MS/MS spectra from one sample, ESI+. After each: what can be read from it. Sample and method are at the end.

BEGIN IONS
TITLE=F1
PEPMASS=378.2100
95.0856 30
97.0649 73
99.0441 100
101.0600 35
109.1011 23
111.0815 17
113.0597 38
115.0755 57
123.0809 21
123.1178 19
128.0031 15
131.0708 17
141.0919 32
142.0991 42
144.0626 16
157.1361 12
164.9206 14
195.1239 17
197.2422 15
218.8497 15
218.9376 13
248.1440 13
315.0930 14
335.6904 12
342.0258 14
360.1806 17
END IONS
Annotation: Small ions: 141.0919 C8H13O2+, 123.1178 C9H15+, 123.0809 C8H11O+, 115.0755 C6H11O2+, 109.1011 C8H13+, 101.0600 C5H9O2+, 97.0649 C6H9O+, 95.0856 C7H11+. RT 8.0 min.

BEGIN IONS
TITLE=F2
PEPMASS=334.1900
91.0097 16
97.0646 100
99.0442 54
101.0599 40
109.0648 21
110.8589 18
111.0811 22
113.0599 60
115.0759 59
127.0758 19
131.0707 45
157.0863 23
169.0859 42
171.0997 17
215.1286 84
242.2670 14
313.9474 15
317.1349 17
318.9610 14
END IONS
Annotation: Small ions: 157.0863 C8H13O3+, 131.0707 C6H11O3+, 127.0758 C7H11O2+, 115.0759 C6H11O2+, 113.0599 C6H9O2+, 111.0811 C7H11O+, 101.0599 C5H9O2+, 99.0442 C5H7O2+. RT 8.0 min.

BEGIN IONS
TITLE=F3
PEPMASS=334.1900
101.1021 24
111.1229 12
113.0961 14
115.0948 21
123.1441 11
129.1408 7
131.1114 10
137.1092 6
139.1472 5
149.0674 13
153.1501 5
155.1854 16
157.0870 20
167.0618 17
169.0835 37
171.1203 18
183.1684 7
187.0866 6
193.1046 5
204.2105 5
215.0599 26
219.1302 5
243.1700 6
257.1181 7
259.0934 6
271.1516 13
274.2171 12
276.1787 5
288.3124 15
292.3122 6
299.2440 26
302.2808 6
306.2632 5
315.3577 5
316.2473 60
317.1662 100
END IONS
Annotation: Losses from the precursor: C8H13NO5 to 131.1114. Small ions: 157.0870 C8H13O3+. RT 8.1 min.

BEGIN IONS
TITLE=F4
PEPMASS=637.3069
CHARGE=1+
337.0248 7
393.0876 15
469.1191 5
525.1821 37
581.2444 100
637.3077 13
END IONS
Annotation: Losses from the precursor: C4H8 to 581.2444. Tentative composition C33H51O8P2+. This ion alone may not settle the call. (p = 0.75). RT 8.1 min.

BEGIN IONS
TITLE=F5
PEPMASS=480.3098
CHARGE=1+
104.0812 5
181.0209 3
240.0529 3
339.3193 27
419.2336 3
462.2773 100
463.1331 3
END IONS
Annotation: Tentative composition C23H47NO7P+. This scan alone may not settle the call. (p = 0.68). RT 8.1 min.

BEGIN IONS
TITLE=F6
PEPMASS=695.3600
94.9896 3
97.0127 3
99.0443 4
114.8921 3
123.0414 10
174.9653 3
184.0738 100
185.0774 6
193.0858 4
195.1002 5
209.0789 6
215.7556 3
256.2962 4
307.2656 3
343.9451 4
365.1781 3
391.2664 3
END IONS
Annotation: Tentative composition C35H57N2O8P2+. This ion alone may not settle the call. (p = 0.56). RT 8.1 min.

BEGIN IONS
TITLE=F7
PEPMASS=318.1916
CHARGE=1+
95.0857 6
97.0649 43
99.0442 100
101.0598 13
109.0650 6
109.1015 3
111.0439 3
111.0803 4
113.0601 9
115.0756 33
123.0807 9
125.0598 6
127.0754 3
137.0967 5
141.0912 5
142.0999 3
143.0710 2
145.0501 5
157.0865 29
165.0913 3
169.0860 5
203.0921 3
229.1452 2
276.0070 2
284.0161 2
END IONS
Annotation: Peaks explained: 115.0756 C6H11O2+, 99.0442 C5H7O2+, 97.0649 C6H9O+. Likely formula C15H24O6 ([M+NH4]+, ion C15H28NO6+). (p = 0.88). RT 8.1 min.
Chance of each structure for C15H24O6 [M+NH4]+: CC=COC1C(C2COC(C)(C)O2)OC2OC(C)(C)OC21: 0.11; none of these: 0.89

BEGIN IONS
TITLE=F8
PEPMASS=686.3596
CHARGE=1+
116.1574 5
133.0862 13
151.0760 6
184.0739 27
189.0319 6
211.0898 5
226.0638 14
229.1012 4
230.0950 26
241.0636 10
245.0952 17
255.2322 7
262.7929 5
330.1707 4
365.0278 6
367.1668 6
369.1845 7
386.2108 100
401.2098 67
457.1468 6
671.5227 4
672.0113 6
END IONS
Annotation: Small ions: 151.0760 C9H11O2+, 133.0862 C6H13O3+. RT 8.2 min.

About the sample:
MS platform: LTQ Velos ETD
Method: LC-MS/MS lipidomics, positive mode
Run type: pooled QC
Project: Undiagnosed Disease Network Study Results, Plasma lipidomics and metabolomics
